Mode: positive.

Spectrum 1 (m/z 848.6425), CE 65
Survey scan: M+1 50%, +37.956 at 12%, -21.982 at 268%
113.056	54	C4H10NaO2+
124.999	318
184.070	999
185.074	62
206.037	41
227.198	157	C14H27O2+
228.202	54
255.228	72
256.022	40
846.513	53
Identity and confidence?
Tentative composition C48H92NNaO7P+. Another ion of the same compound would help confirm this. Estimated probability 0.87. Elutes at 734 s.

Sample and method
Species: Homo sapiens
Instrument: Agilent 6550 QTOF
Method: RPLC positive mode
Material: follicular fluid
Sample: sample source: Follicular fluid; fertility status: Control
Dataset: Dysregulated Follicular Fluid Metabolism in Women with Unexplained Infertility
